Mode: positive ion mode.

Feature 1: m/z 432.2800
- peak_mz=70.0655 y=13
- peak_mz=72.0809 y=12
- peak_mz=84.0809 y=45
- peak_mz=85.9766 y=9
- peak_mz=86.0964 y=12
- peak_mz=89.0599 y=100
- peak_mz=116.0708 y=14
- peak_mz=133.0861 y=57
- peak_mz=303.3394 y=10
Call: Best ion formula, uncertain: C18H42NO10+. Eluted at 158 s.
Assigned peaks: 70.0655 = C4H8N+; 72.0809 = C4H10N+; 84.0809 = C5H10N+; 86.0964 = C5H12N+; 89.0599 = C4H9O2+; 116.0708 = C5H10NO2+; 133.0861 = C6H13O3+

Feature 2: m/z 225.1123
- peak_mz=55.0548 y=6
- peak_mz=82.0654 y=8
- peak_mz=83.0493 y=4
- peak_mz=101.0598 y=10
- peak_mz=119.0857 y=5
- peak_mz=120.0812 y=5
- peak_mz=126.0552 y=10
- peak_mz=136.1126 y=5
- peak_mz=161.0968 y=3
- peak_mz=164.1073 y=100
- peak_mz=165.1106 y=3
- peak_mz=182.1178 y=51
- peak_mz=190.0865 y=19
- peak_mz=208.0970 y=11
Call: Small ions: 164.1073 C10H14NO+, 120.0812 C8H10N+, 119.0857 C9H11+, 101.0598 C5H9O2+, 82.0654 C5H8N+, 55.0548 C4H7+. No confident formula. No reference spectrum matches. Eluted at 164 s.

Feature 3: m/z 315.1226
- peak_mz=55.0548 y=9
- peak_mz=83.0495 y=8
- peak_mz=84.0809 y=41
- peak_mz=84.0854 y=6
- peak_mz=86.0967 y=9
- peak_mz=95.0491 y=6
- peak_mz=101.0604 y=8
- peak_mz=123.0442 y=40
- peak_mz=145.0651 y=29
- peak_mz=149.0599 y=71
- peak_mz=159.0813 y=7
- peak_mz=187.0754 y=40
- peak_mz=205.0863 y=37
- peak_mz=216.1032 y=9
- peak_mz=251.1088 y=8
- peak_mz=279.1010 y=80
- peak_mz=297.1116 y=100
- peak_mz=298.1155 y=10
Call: Losses from the precursor: H2O to 297.1116, 2 H2O to 279.1010. Small ions: 123.0442 C7H7O2+, 101.0604 C5H9O2+, 86.0967 C5H12N+, 84.0809 C5H10N+, 83.0495 C5H7O+, 55.0548 C4H7+. Commonly read as 84.0809 (lysine or pipecolate immonium), though other structures fit. No confident formula. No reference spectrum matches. Eluted at 162 s.

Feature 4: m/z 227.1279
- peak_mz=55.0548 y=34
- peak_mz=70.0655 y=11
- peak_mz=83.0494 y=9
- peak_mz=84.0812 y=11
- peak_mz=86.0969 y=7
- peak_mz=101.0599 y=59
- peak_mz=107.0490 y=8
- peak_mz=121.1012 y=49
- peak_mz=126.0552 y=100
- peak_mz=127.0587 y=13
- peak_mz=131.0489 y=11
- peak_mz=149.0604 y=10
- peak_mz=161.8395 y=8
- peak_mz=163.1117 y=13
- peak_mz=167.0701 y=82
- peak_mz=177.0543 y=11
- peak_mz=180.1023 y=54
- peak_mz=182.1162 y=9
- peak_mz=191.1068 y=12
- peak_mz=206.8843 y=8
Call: Losses from the precursor: 2 H2O to 191.1068, CH2O2 + H2O to 163.1117. Small ions: 121.1012 C9H13+, 101.0599 C5H9O2+, 86.0969 C5H12N+, 84.0812 C5H10N+, 83.0494 C5H7O+, 70.0655 C4H8N+, 55.0548 C4H7+. No confident formula. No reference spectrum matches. Eluted at 160 s.

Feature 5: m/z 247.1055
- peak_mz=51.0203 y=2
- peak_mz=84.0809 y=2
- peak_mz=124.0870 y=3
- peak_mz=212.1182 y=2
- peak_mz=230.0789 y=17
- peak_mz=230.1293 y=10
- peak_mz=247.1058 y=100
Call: Ion C11H16N2NaO3+, likely [M+Na]+ of C11H16N2O3; structure open. Another ion of the same compound would help confirm this. Eluted at 164 s.
Assigned peaks: 84.0809 = C5H10N+; 230.0789 = C11H13NNaO3+; 247.1058 = C11H16N2NaO3+ precursor

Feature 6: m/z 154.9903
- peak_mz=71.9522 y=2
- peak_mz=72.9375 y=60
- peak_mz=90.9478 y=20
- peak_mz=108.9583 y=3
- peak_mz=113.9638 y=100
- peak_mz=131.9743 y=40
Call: Likely inorganic or metal-containing ion. Eluted at 166 s.

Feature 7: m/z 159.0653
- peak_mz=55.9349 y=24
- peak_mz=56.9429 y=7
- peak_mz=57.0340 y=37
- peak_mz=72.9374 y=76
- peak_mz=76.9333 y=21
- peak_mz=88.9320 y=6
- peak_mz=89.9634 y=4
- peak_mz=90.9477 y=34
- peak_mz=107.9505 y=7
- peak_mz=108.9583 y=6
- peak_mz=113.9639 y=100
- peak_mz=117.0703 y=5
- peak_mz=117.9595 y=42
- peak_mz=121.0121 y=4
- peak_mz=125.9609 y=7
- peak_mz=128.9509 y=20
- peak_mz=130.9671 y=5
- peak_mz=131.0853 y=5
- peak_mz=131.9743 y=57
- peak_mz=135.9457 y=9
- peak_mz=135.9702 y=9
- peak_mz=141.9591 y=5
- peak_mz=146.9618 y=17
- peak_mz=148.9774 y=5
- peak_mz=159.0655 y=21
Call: Best ion formula, uncertain: C7H11O4+. A better scan would help confirm this. Some main peaks are unassigned, so the spectrum may be mixed. Eluted at 158 s.

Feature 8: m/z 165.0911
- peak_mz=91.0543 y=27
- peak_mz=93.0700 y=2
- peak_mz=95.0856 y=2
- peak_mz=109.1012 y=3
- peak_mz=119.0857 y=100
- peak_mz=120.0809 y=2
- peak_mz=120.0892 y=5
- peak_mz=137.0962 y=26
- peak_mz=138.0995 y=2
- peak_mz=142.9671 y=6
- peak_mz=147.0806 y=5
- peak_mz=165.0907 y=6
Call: Ion C10H13O2+, likely [M+H]+ of C10H12O2; structure open. Eluted at 164 s.
Assigned peaks: 91.0543 = C7H7+; 119.0857 = C9H11+; 137.0962 = C9H13O+; 147.0806 = C10H11O+; 165.0907 = C10H13O2+ precursor

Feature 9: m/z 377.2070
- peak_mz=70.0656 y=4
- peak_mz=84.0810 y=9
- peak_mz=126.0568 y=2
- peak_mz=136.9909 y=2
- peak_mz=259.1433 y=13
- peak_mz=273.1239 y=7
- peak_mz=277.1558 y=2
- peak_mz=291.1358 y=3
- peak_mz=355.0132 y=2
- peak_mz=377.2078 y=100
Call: Best ion formula, uncertain: C20H29N2O5+. Eluted at 160 s.
Assigned peaks: 70.0656 = C4H8N+; 84.0810 = C5H10N+; 259.1433 = C15H19N2O2+; 273.1239 = C15H17N2O3+; 277.1558 = C15H21N2O3+; 291.1358 = C15H19N2O4+; 377.2078 = C20H29N2O5+ precursor
Candidates for C20H28N2O5 [M+H]+, with the chance of each: CC=C(C)C(=O)OC1CC(=O)N2CC3CC(C(=O)N4CCCCC34)C2C1O: 0.43; other: 0.57

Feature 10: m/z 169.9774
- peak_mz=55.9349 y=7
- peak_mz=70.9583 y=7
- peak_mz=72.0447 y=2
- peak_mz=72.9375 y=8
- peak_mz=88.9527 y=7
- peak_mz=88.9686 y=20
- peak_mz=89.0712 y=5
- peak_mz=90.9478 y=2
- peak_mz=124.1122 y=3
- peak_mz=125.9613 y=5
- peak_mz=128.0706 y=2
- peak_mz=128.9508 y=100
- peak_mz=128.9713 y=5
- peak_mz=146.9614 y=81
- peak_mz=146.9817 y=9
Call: Likely inorganic or metal-containing ion. Eluted at 159 s.

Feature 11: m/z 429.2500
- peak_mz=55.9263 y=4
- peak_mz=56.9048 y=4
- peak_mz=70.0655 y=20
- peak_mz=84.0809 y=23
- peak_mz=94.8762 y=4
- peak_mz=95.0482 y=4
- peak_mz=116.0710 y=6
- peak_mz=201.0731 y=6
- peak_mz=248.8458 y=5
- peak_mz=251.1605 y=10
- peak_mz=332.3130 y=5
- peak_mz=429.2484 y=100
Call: Small ions: 116.0710 C5H10NO2+, 84.0809 C5H10N+, 70.0655 C4H8N+. Commonly read as 84.0809 (lysine or pipecolate immonium), 70.0655 (proline immonium), though other structures fit. No confident formula. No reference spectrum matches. Eluted at 160 s.

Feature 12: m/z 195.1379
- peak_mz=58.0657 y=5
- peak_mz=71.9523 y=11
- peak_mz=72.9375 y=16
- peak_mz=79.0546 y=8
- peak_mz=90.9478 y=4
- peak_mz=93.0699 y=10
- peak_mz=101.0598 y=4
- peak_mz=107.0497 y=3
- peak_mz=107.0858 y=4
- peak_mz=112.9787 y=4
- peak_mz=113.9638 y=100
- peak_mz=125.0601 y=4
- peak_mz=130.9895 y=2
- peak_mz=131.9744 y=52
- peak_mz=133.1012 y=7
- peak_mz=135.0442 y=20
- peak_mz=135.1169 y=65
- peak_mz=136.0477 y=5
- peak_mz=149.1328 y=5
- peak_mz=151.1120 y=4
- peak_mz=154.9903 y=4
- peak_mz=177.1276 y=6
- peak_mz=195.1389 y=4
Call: Ion C12H19O2+, likely [M+H]+ of C12H18O2; structure open. Some main peaks are unassigned, so the spectrum may be mixed. Eluted at 161 s.

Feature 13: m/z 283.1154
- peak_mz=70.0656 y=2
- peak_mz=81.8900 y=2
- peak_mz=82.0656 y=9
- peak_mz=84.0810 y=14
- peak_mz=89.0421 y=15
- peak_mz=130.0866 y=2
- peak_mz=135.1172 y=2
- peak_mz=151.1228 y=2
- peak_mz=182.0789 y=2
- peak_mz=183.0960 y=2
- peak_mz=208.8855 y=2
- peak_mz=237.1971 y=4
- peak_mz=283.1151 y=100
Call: Small ions: 151.1228 C9H15N2+, 130.0866 C6H12NO2+, 84.0810 C5H10N+, 82.0656 C5H8N+, 70.0656 C4H8N+. Commonly read as 84.0810 (lysine or pipecolate immonium), though other structures fit. No confident formula. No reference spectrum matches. Eluted at 158 s.

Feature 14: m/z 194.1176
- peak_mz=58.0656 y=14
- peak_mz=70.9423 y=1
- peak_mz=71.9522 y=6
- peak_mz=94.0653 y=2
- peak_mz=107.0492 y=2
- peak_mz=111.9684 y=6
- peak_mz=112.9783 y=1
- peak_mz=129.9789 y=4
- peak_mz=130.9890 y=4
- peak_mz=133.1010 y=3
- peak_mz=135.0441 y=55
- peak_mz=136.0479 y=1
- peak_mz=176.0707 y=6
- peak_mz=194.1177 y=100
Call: Ion C11H16NO2+, likely [M]+ of C11H16NO2; structure open. Eluted at 159 s.
Assigned peaks: 58.0656 = C3H8N+; 133.1010 = C10H13+; 135.0441 = C8H7O2+; 194.1177 = C11H16NO2+ precursor
Candidates for C11H16NO2 [M]+, with the chance of each: (4-carboxyphenyl)methyl-trimethylazanium, C[N+](C)(C)Cc1ccc(C(=O)O)cc1: 0.48; (3-carboxyphenyl)methyl-trimethylazanium, C[N+](C)(C)Cc1cccc(C(=O)O)c1: 0.03; other: 0.49

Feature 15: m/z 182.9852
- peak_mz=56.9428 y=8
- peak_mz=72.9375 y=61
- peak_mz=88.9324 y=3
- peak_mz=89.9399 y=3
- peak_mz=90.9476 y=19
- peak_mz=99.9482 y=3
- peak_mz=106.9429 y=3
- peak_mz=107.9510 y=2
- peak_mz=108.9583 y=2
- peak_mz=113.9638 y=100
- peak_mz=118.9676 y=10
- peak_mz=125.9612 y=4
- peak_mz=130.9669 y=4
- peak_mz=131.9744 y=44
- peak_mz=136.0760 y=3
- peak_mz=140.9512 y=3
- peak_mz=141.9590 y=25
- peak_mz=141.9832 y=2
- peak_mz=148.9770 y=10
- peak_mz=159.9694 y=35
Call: Likely inorganic or metal-containing ion. Eluted at 157 s.

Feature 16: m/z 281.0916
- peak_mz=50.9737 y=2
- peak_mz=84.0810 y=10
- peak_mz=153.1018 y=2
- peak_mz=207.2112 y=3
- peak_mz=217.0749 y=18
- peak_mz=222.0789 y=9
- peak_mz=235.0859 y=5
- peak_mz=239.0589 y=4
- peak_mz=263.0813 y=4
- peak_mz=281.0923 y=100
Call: The ion is C16H13N2O3+. A better scan would help confirm this. Eluted at 166 s.

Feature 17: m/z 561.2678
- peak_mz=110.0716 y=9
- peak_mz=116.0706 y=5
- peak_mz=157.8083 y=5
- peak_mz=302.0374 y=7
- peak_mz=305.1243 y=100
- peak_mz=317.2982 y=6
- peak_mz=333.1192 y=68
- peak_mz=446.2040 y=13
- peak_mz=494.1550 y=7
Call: Best ion formula, uncertain: C29H38N4NaO6+. Another ion of the same compound would help confirm this. Eluted at 166 s.
Assigned peaks: 110.0716 = C5H8N3+; 116.0706 = C5H10NO2+; 302.0374 = C11H9N3NaO6+; 305.1243 = C14H17N4O4+; 333.1192 = C15H17N4O5+; 446.2040 = C24H29N3NaO4+

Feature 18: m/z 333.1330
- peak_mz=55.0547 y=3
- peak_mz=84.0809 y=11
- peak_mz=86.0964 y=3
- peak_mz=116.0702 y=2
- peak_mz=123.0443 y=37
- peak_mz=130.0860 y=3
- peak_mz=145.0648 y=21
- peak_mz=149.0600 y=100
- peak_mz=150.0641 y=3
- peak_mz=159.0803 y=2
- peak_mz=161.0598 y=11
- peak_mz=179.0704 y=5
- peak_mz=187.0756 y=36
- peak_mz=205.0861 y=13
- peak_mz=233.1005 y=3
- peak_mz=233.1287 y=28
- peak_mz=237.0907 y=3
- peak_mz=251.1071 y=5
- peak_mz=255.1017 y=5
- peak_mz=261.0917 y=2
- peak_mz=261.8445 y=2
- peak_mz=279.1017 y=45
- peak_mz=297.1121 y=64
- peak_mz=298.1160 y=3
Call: Losses from the precursor: 2 H2O to 297.1121, 3 H2O to 279.1017, C6H10O4 to 187.0756. Small ions: 123.0443 C7H7O2+, 84.0809 C5H10N+. No confident formula. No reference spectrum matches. Eluted at 162 s.

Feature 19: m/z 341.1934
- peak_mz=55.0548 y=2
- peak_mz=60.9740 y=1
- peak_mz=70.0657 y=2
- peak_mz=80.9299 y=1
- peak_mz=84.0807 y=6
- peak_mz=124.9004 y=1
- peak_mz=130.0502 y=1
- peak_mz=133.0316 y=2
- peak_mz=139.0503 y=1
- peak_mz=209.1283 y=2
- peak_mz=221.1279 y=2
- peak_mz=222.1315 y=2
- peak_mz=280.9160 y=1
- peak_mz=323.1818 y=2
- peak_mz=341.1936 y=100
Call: Small ions: 139.0503 C6H7N2O2+, 130.0502 C5H8NO3+, 84.0807 C5H10N+, 70.0657 C4H8N+, 55.0548 C4H7+. Commonly read as 84.0807 (lysine or pipecolate immonium), 70.0657 (proline immonium), though other structures fit. No confident formula. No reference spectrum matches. Eluted at 165 s.

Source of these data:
Species: Rattus norvegicus
Acquired on: Q Exactive
Preparation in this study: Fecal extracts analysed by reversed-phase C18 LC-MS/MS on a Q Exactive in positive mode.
Sample metadata: treatment: control diet; material: feces
Data set: ONR Primary - Rat - fecal
Repository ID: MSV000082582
